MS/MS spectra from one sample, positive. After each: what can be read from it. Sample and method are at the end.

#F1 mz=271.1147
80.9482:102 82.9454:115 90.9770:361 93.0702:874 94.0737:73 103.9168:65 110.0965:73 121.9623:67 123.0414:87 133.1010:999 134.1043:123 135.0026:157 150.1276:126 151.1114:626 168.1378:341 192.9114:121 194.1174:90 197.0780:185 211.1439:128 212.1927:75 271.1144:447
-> Ion formula probably C11H20NaO6+. This spectrum alone may not be enough to confirm it. Retention time: 2.6 min.
Peaks:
93.0702: C7H9+
123.0414: C5H8NaO2+
133.1010: C10H13+
151.1114: C10H15O+
197.0780: C8H14NaO4+
271.1144: C11H20NaO6+ precursor

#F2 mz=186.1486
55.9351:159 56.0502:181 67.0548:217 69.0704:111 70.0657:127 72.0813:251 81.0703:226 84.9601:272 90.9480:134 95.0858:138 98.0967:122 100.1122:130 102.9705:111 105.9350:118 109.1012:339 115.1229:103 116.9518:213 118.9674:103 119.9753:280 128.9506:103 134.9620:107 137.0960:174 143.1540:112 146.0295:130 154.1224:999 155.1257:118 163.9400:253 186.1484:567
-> Likely formula C10H19NO2 ([M+H]+, ion C10H20NO2+). Retention time: 3.1 min.
Candidates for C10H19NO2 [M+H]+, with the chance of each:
methyl 2-[1-(aminomethyl)cyclohexyl]acetate, COC(=O)CC1(CN)CCCCC1, p=0.23
other, p=0.77
Peaks:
56.0502: C3H6N+
67.0548: C5H7+
69.0704: C5H9+
70.0657: C4H8N+
72.0813: C4H10N+
81.0703: C6H9+
95.0858: C7H11+
98.0967: C6H12N+
100.1122: C6H14N+
109.1012: C8H13+
137.0960: C9H13O+
154.1224: C9H16NO+
186.1484: C10H20NO2+ precursor

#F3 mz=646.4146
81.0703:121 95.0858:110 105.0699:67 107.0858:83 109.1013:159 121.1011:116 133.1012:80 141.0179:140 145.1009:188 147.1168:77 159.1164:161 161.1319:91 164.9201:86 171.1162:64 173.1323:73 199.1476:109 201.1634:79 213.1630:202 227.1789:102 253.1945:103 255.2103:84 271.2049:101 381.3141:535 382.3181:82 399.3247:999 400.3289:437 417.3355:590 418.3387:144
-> Likely formula C33H56O11 ([M+NH4]+, ion C33H60NO11+). Class: Steroids and steroid derivatives. Retention time: 4.0 min.
Peaks:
81.0703: C6H9+
95.0858: C7H11+
105.0699: C8H9+
107.0858: C8H11+
109.1013: C8H13+
121.1011: C9H13+
133.1012: C10H13+
141.0179: C6H5O4+
145.1009: C11H13+
147.1168: C11H15+
159.1164: C12H15+
161.1319: C12H17+
171.1162: C13H15+
173.1323: C13H17+
199.1476: C15H19+
201.1634: C15H21+
213.1630: C16H21+
227.1789: C17H23+
253.1945: C19H25+
255.2103: C19H27+
271.2049: C19H27O+
417.3355: C27H45O3+

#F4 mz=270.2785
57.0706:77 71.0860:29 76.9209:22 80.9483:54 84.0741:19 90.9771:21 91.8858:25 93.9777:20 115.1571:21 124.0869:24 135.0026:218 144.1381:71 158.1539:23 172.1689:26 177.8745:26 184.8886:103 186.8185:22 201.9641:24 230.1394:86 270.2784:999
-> Ion formula probably C17H36NO+. A better scan would help confirm this. Retention time: 6.8 min.

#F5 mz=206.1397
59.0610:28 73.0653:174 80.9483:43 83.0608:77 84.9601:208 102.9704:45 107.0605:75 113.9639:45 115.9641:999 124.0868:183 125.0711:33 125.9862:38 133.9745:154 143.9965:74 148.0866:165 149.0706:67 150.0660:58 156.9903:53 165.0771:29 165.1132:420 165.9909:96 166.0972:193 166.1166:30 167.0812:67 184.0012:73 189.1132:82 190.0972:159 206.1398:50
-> Composition C10H16N5+; not identified further. Some main peaks are unassigned, so the spectrum may be mixed. Retention time: 8.3 min.

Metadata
Organism or sample type: Homo sapiens
MS platform: Q Exactive
This injection: material: blood plasma
Title: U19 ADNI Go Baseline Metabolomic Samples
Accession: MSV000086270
